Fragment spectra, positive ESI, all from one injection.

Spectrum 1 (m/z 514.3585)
89.0598  88 "C4H9O2+"
133.0859  53 "C6H13O3+"
171.1380  999 "C10H19O2+"
172.1414  112
514.3647  46
What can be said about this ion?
[M+NH4]+ of C24H48O10; best candidate, uncertain: CCCCCCCC(=O)OCCOCCOCCOCCOCCOCCOCCOCCO. (p = 0.69). Elutes at 4.6 min.
Structure candidates for C24H48O10 [M+NH4]+, most likely first: 69% CCCCCCCC(=O)OCCOCCOCCOCCOCCOCCOCCOCCO | 31% not listed

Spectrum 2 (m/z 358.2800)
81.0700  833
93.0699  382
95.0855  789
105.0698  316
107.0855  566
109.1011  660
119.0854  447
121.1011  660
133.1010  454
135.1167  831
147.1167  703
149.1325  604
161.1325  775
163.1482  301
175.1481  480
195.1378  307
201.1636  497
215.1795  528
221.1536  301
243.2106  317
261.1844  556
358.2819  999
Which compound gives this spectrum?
Fragments with one fitting formula: 149.1325 C11H17+, 147.1167 C11H15+, 135.1167 C10H15+, 133.1010 C10H13+, 121.1011 C9H13+, 119.0854 C9H11+, 109.1011 C8H13+, 107.0855 C8H11+, 105.0698 C8H9+, 95.0855 C7H11+, 93.0699 C7H9+, 81.0700 C6H9+. No formula scored well. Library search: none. Elutes at 4.6 min.

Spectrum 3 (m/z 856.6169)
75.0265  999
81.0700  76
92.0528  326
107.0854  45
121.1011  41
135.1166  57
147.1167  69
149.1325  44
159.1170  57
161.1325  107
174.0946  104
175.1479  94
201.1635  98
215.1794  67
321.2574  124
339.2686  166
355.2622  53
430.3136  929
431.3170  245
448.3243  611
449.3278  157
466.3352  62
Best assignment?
Fragments with one fitting formula: 161.1325 C12H17+, 159.1170 C12H15+, 147.1167 C11H15+, 135.1166 C10H15+, 81.0700 C6H9+. No formula scored well. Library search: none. Elutes at 4.6 min.

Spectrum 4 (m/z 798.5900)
151.1114  41 "C10H15O+"
159.1168  53 "C12H15+"
161.1326  42 "C12H17+"
337.2520  317 "C24H33O+"
338.2554  62
355.2633  999 "C24H35O2+"
356.2665  241
373.2741  504 "C24H37O3+"
374.2761  92
408.3122  54 "C24H42NO4+"
Annotation?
[2M+NH4]+ of C24H38O4; a weak lead is 7alpha-hydroxy-3-oxo-5beta-cholan-24-oate, CC(CCC(=O)O)C1CCC2C3C(O)CC4CC(=O)CCC4(C)C3CCC12C or something close to it. This ion alone may not settle the call. (p = 0.55). Elutes at 4.6 min.

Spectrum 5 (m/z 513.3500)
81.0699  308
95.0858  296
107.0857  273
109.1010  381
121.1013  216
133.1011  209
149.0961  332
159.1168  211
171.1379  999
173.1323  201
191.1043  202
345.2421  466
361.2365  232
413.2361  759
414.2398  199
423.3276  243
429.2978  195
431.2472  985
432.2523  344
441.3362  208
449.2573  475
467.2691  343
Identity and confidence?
Fragments with one fitting formula: 173.1323 C13H17+, 159.1168 C12H15+, 133.1011 C10H13+, 121.1013 C9H13+, 109.1010 C8H13+, 107.0857 C8H11+, 95.0858 C7H11+, 81.0699 C6H9+. No formula scored well. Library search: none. Elutes at 4.6 min.

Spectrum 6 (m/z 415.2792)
81.0700  109 "C6H9+"
95.0855  116 "C7H11+"
107.0855  86 "C8H11+"
109.1012  93 "C8H13+"
119.0855  119 "C9H11+"
121.1011  101 "C9H13+"
133.1012  94 "C10H13+"
135.1168  136 "C10H15+"
145.1011  64 "C11H13+"
147.1168  145 "C11H15+"
149.1325  90 "C11H17+"
159.1169  142 "C12H15+"
161.1325  108 "C12H17+"
175.1482  82 "C13H19+"
215.1795  68 "C16H23+"
337.2520  173
355.2631  370
356.2665  133
357.2787  650
373.2741  68 "C24H37O3+ loss of H3NaO"
397.2714  91 "C24H38NaO3+ loss of H2O"
415.2813  999 "C24H40NaO4+ precursor"
Which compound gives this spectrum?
Likely ChenoDeoxyCholic acid, CC(CCC(=O)O)C1CCC2C3C(O)CC4CC(O)CCC4(C)C3CCC12C or a close isomer (C24H40O4, [M+Na]+). (p = 0.71). Elutes at 4.7 min.

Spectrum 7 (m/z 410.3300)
81.0701  207 "C6H9+"
93.0698  91 "C7H9+"
95.0855  179 "C7H11+"
105.0698  75 "C8H9+"
107.0856  106 "C8H11+"
109.1011  133 "C8H13+"
119.0856  85 "C9H11+"
121.1011  149 "C9H13+"
133.1010  115 "C10H13+"
135.1168  192 "C10H15+"
145.1011  83 "C11H13+"
147.1168  173 "C11H15+"
149.0962  122 "C10H13O+"
149.1325  95 "C11H17+"
159.1167  91 "C12H15+"
161.1326  158 "C12H17+"
175.1480  108 "C13H19+"
201.1639  99 "C15H21+"
215.1792  91 "C16H23+"
339.2688  128 "C24H35O+ loss of H9NO3"
357.2790  999 "C24H37O2+ loss of 2 H2O + NH3"
358.2821  308
What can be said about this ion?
Likely formula C24H40O4 ([M+NH4]+, ion C24H44NO4+). (p = 0.96). Elutes at 4.7 min.
Structure candidates for C24H40O4 [M+NH4]+, most likely first: 26% Deoxycholic acid, CC(CCC(=O)O)C1CCC2C3CCC4CC(O)CCC4(C)C3CC(O)C12C | 9% Hyodeoxycholic acid, CC(CCC(=O)O)C1CCC2C3CC(O)C4CC(O)CCC4(C)C3CCC12C | 5% CC(CCC(=O)O)C1CCC2C3CCC4CC(O)CCC4(C)C3C(O)CC12C | 4% Avideoxycholic acid, CC(CCC(=O)O)C1C(O)CC2C3CCC4CC(O)CCC4(C)C3CCC21C | 3% 1beta,3alpha-Dihydroxy-5beta-cholan-24-oic Acid, CC(CCC(=O)O)C1CCC2C3CCC4CC(O)CC(O)C4(C)C3CCC12C | 53% not listed

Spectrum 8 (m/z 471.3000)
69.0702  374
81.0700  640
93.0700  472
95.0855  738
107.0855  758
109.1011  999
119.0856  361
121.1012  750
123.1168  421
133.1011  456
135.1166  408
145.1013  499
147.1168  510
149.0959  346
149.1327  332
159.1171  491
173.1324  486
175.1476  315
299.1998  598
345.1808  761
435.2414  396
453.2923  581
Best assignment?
Fragments with one fitting formula: 173.1324 C13H17+, 159.1171 C12H15+, 149.1327 C11H17+, 147.1168 C11H15+, 145.1013 C11H13+, 135.1166 C10H15+, 133.1011 C10H13+, 123.1168 C9H15+, 121.1012 C9H13+, 119.0856 C9H11+, 109.1011 C8H13+, 107.0855 C8H11+, 95.0855 C7H11+, 93.0700 C7H9+, 81.0700 C6H9+, 69.0702 C5H9+. No formula scored well. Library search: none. Elutes at 4.7 min.

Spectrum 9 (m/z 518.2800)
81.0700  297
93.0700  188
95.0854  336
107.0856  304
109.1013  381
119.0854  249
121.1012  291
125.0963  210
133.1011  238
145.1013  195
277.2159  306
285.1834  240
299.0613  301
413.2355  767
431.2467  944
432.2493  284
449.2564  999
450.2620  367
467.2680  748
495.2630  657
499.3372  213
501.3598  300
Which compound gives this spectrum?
Fragments with one fitting formula: 145.1013 C11H13+, 133.1011 C10H13+, 121.1012 C9H13+, 119.0854 C9H11+, 109.1013 C8H13+, 107.0856 C8H11+, 95.0854 C7H11+, 93.0700 C7H9+, 81.0700 C6H9+. No formula scored well. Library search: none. Elutes at 4.7 min.

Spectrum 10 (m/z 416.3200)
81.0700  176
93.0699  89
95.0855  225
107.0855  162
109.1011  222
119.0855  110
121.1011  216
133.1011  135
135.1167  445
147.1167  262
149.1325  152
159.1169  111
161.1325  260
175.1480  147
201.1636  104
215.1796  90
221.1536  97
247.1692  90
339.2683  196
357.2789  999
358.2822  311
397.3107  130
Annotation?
Fragments with one fitting formula: 161.1325 C12H17+, 159.1169 C12H15+, 149.1325 C11H17+, 147.1167 C11H15+, 135.1167 C10H15+, 133.1011 C10H13+, 121.1011 C9H13+, 119.0855 C9H11+, 109.1011 C8H13+, 107.0855 C8H11+, 95.0855 C7H11+, 93.0699 C7H9+, 81.0700 C6H9+. No formula scored well. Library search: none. Elutes at 4.7 min.

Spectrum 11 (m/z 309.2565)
81.0700  46 "C6H9+"
93.0698  30 "C7H9+"
95.0855  43 "C7H11+"
105.0698  25 "C8H9+"
107.0854  53 "C8H11+"
109.1011  39 "C8H13+"
119.0854  24 "C9H11+"
121.1010  34 "C9H13+"
133.1011  22 "C10H13+"
145.1011  472 "C11H13+"
146.1044  53
147.1167  70 "C11H15+"
149.1325  167 "C11H17+"
159.1169  46 "C12H15+"
161.1326  57 "C12H17+"
163.1482  24 "C12H19+"
199.1480  93 "C15H19+"
201.1636  97 "C15H21+"
213.1637  64 "C16H21+ loss of C7H12"
215.1796  86 "C16H23+ loss of C7H10"
227.1794  71 "C17H23+ loss of C6H10"
309.2569  999 "C23H33+ precursor"
Annotation?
Tentative composition C23H33+. May be an in-source fragment. (p = 0.88). Elutes at 4.7 min.

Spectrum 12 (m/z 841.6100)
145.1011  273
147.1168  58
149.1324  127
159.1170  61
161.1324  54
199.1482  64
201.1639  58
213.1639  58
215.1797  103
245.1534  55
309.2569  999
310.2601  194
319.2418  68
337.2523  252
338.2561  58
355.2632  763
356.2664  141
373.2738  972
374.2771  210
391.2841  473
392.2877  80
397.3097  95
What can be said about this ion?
Fragments with one fitting formula: 161.1324 C12H17+, 159.1170 C12H15+, 149.1324 C11H17+, 147.1168 C11H15+, 145.1011 C11H13+. No formula scored well. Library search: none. Elutes at 4.8 min.

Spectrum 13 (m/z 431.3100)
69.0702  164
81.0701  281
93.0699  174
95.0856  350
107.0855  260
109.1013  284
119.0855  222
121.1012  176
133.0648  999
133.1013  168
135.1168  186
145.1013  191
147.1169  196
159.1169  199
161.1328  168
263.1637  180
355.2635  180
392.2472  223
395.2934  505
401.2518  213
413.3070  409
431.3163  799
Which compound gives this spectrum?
Fragments with one fitting formula: 161.1328 C12H17+, 159.1169 C12H15+, 147.1169 C11H15+, 145.1013 C11H13+, 135.1168 C10H15+, 133.1013 C10H13+, 121.1012 C9H13+, 119.0855 C9H11+, 109.1013 C8H13+, 107.0855 C8H11+, 95.0856 C7H11+, 93.0699 C7H9+, 81.0701 C6H9+, 69.0702 C5H9+. No formula scored well. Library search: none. Elutes at 4.8 min.

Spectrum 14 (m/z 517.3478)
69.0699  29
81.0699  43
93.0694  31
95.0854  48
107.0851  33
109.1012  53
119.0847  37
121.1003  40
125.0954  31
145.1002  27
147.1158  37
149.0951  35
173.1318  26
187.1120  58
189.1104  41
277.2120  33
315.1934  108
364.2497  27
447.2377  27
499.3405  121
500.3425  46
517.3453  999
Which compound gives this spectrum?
Candidate ion formulas, none certain: C26H49N2O8+, score 0.72. Top candidate: [M+H]+ of C26H48N2O8. Assuming C26H49N2O8+: fragments: 499.3405 C26H47N2O7+, 315.1934 C15H27N2O5+, 277.2120 C13H29N2O4+, 187.1120 C13H15O+, 173.1318 C13H17+, 149.0951 C10H13O+, 147.1158 C11H15+, 145.1002 C11H13+, 125.0954 C8H13O+, 121.1003 C9H13+, 119.0847 C9H11+, 109.1012 C8H13+, 107.0851 C8H11+, 95.0854 C7H11+, 93.0694 C7H9+, 81.0699 C6H9+, 69.0699 C5H9+. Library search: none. Elutes at 4.8 min.

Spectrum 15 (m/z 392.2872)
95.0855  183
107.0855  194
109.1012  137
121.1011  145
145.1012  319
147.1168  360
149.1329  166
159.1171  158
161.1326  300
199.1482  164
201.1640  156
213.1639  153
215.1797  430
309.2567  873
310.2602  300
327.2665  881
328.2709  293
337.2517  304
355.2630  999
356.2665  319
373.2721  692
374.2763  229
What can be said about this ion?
Likely 12-Ketolithocholic acid, CC(CCC(=O)O)C1CCC2C3CCC4CC(O)CCC4(C)C3CC(=O)C12C or a close isomer (C24H38O4, [M+H]+). The selected precursor is its M+1 isotope peak. (p = 0.78). Elutes at 4.8 min.

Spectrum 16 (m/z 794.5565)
147.1167  102 "C11H15+"
325.2522  494 "C23H33O+"
326.2555  98
335.2365  58 "C24H31O+"
353.2475  143 "C24H33O2+"
371.2581  999 "C24H35O3+"
372.2614  212
389.2686  608 "C24H37O4+"
390.2721  134
406.2956  114 "C24H40NO4+"
What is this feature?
[2M+NH4]+ of C24H36O4; best candidate, uncertain: 3,12-Diketocholanic acid, CC(CCC(=O)O)C1CCC2C3CCC4CC(=O)CCC4(C)C3CC(=O)C12C. This ion alone may not settle the call. (p = 0.57). Elutes at 4.8 min.

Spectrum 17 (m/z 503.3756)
67.0546  30 "C5H7+"
72.0810  53
81.0700  62 "C6H9+"
88.0756  32
89.1075  72
93.0699  44 "C7H9+"
95.0856  82 "C7H11+"
107.0854  57 "C8H11+"
109.1012  74 "C8H13+"
119.0855  89 "C9H11+"
121.1010  51 "C9H13+"
123.1169  41 "C9H15+"
133.1009  41 "C10H13+"
135.0805  29 "C9H11O+"
135.1168  37 "C10H15+"
140.0682  202
145.1016  35 "C11H13+"
147.1171  38 "C11H15+"
149.0961  30 "C10H13O+"
187.1117  94 "C13H15O+"
315.1957  35 "C20H27O3+"
503.3722  999 "C31H51O5+ precursor"
What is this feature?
Tentative composition C31H51O5+. This scan alone may not settle the call. (p = 0.85). Elutes at 4.8 min.

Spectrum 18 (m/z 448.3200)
69.0702  82 "C5H9+"
75.0265  999 "C3H7S+"
81.0700  104 "C6H9+"
92.0529  270 "C3H10NS+"
93.0699  93 "C7H9+"
95.0855  120 "C7H11+"
107.0855  114 "C8H11+"
109.1012  112 "C8H13+"
119.0855  108 "C9H11+"
121.1011  97 "C9H13+"
133.0647  108 "C9H9O+"
135.1167  80 "C10H15+"
147.1167  116 "C11H15+"
149.1325  90 "C11H17+"
174.0949  83 "C8H16NOS+"
201.1637  90 "C15H21+"
215.1793  89 "C16H23+"
339.2680  122 "C24H35O+"
413.3039  80
430.3131  347 "C27H44NOS+ loss of H2O"
431.3155  143
448.3228  267 "C27H46NO2S+ precursor"
Annotation?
Tentative composition C27H46NO2S+. (p = 0.84). Elutes at 4.8 min.

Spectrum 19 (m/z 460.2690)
107.0854  57 "C8H11+"
119.0855  999 "C9H11+"
120.0888  85
135.0803  257 "C9H11O+"
149.0961  122 "C10H13O+"
415.2113  40 "C24H31O6+ loss of C2H7N"
Annotation?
Likely formula C26H34O6 ([M+NH4]+, ion C26H38NO6+). This scan alone may not settle the call. (p = 0.74). Elutes at 4.8 min.

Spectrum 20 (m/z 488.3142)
69.0702  50 "C5H9+"
81.0701  76 "C6H9+"
93.0698  59 "C7H9+"
95.0856  95 "C7H11+"
107.0856  84 "C8H11+"
109.1012  120 "C8H13+"
119.0857  60 "C9H11+"
121.1012  103 "C9H13+"
123.1168  52 "C9H15+"
125.0964  46 "C8H13O+"
133.1010  61 "C10H13+"
135.1168  48 "C10H15+"
141.0730  43 "C8H13S+"
145.1013  57 "C11H13+"
147.1169  54 "C11H15+"
149.0961  50 "C10H13O+"
159.1167  61 "C12H15+"
161.1325  44 "C12H17+"
165.0908  55 "C10H13O2+"
173.1321  43 "C13H17+"
187.1114  54 "C13H15O+"
488.3151  999 "C27H47NNaO3S+ precursor"
What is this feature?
Tentative composition C27H47NNaO3S+. This ion alone may not settle the call. (p = 0.55). Elutes at 4.9 min.

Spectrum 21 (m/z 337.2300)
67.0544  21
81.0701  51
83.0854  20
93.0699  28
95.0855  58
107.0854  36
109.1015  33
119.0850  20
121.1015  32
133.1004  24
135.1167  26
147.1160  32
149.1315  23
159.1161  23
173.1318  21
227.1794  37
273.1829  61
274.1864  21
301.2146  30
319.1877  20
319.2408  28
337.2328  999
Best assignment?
Fragments with one fitting formula: 159.1161 C12H15+, 135.1167 C10H15+, 133.1004 C10H13+, 121.1015 C9H13+, 119.0850 C9H11+, 109.1015 C8H13+, 107.0854 C8H11+, 95.0855 C7H11+, 93.0699 C7H9+, 83.0854 C6H11+, 81.0701 C6H9+, 67.0544 C5H7+. No formula scored well. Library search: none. Elutes at 4.9 min.

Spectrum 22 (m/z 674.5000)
57.0340  85 "C3H5O+"
59.0496  999 "C3H7O+"
60.0529  40
67.0547  44 "C5H7+"
81.0701  63 "C6H9+"
89.0597  46 "C4H9O2+ (*COC(C)CO)"
93.0699  50 "C7H9+"
95.0854  75 "C7H11+"
99.0804  62 "C6H11O+"
109.1011  49 "C8H13+"
117.0909  372 "C6H13O2+"
151.0752  42 "C9H11O2+"
175.1332  136 "C9H19O3+"
180.1017  104 "C10H14NO2+"
233.1750  50 "C12H25O4+"
291.1947  68 "C18H27O3+"
293.2106  43 "C18H29O3+"
447.3451  50
Best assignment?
[M+NH4]+ of C33H68O12, probably PPG (11), CC(O)COC(C)COC(C)COC(C)COC(C)COC(C)COC(C)COC(C)COC(C)COC(C)COC(C)CO. (p = 0.89). Elutes at 4.9 min.
Structure candidates for C33H68O12 [M+NH4]+, most likely first: 89% PPG (11), CC(O)COC(C)COC(C)COC(C)COC(C)COC(C)COC(C)COC(C)COC(C)COC(C)COC(C)CO | 11% not listed

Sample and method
Species: Rattus norvegicus
Mass spectrometer: Q Exactive
Study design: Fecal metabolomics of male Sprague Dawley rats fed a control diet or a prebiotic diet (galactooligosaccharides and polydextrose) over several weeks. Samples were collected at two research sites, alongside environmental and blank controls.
Sample: material: feces
Dataset: ONR RatStudy
MassIVE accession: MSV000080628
